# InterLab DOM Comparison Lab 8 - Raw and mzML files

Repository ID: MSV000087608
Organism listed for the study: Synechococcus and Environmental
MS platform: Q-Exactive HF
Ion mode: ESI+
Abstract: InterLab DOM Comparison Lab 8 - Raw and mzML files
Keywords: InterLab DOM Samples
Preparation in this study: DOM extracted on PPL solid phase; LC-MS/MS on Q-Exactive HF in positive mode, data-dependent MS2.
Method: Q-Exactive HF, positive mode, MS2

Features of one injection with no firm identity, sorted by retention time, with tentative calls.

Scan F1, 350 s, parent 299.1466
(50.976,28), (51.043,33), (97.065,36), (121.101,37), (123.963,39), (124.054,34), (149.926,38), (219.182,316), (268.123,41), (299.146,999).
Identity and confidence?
By mass alone: 121.101 C9H13+, 97.065 C6H9O+. Formula: undetermined. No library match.

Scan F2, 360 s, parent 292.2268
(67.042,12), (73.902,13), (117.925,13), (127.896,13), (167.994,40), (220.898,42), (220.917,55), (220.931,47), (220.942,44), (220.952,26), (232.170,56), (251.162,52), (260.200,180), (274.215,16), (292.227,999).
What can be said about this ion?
Likely formula C18H29NO2 ([M+H]+, ion C18H30NO2+).

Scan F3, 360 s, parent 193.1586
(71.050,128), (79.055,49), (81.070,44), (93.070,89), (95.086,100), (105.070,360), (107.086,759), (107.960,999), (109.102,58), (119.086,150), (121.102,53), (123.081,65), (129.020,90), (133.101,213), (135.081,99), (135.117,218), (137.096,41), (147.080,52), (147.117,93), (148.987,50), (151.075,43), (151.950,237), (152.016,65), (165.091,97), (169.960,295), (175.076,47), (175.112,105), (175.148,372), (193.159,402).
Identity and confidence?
Ion formula C13H21O+; adduct and structure open. Confidence 1.00.
Peaks:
  71.050: C4H7O+ loss of C9H14
  79.055: C6H7+ loss of C7H14O
  81.070: C6H9+ loss of C7H12O
  93.070: C7H9+ loss of C6H12O
  95.086: C7H11+ loss of C6H10O
  105.070: C8H9+ loss of C5H12O
  107.086: C8H11+ loss of C5H10O
  109.102: C8H13+ loss of C5H8O
  119.086: C9H11+ loss of C4H10O
  121.102: C9H13+ loss of C4H8O
  123.081: C8H11O+ loss of C5H10
  133.101: C10H13+ loss of C3H8O
  135.081: C9H11O+ loss of C4H10
  135.117: C10H15+ loss of C3H6O
  137.096: C9H13O+ loss of C4H8
  147.117: C11H15+ loss of C2H6O
  175.148: C13H19+ loss of H2O
  193.159: C13H21O+ (precursor)

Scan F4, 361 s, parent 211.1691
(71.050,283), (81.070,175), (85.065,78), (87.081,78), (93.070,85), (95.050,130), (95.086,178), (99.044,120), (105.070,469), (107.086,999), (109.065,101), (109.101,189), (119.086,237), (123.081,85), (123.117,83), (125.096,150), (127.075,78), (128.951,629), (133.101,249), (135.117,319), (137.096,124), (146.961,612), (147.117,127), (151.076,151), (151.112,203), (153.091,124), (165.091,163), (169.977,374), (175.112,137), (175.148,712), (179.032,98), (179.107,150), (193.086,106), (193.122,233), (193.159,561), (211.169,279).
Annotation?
Likely formula C13H22O2 ([M+H]+, ion C13H23O2+). Confidence 0.85.
Peaks:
  71.050: C4H7O+ loss of C9H16O
  81.070: C6H9+ loss of C7H14O2
  85.065: C5H9O+ loss of C8H14O
  87.081: C5H11O+ loss of C8H12O
  93.070: C7H9+ loss of C6H14O2
  95.050: C6H7O+ loss of C7H16O
  95.086: C7H11+ loss of C6H12O2
  99.044: C5H7O2+ loss of C8H16
  105.070: C8H9+ loss of C5H14O2
  107.086: C8H11+ loss of C5H12O2
  109.065: C7H9O+ loss of C6H14O
  109.101: C8H13+ loss of C5H10O2
  123.081: C8H11O+ loss of C5H12O
  123.117: C9H15+ loss of C4H8O2
  125.096: C8H13O+ loss of C5H10O
  127.075: C7H11O2+ loss of C6H12
  133.101: C10H13+ loss of C3H10O2
  135.117: C10H15+ loss of C3H8O2
  137.096: C9H13O+ loss of C4H10O
  147.117: C11H15+ loss of C2H8O2
  151.112: C10H15O+ loss of C3H8O
  153.091: C9H13O2+ loss of C4H10
  175.148: C13H19+ loss of 2 H2O
  193.159: C13H21O+ loss of H2O
  211.169: C13H23O2+ (precursor)

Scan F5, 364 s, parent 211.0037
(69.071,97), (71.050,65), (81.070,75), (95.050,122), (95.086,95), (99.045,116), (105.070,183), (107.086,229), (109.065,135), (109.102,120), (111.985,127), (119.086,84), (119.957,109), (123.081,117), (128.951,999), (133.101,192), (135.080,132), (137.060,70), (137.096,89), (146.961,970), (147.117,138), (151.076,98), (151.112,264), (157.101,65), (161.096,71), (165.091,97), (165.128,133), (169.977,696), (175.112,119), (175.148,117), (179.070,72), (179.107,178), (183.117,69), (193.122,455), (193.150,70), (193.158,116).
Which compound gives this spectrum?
Probably not a sample metabolite as such: iron adduct ion, FeC6H9N3O2+. Confidence 0.72.

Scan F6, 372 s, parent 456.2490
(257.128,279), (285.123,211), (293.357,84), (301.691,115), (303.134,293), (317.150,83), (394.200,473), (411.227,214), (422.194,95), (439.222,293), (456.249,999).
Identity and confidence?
Ion formula C25H34N3O5+; adduct and structure open.

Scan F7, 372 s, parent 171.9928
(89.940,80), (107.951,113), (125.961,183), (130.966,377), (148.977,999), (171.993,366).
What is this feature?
Likely inorganic or metal-containing ion. Confidence 0.80.

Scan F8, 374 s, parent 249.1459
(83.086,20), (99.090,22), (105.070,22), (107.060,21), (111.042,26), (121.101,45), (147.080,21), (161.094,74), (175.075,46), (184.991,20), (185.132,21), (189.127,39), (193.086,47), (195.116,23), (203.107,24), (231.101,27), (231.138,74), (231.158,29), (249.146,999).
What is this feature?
Ion formula C13H22NaO3+; adduct and structure open. Another ion of the same compound would help confirm this.
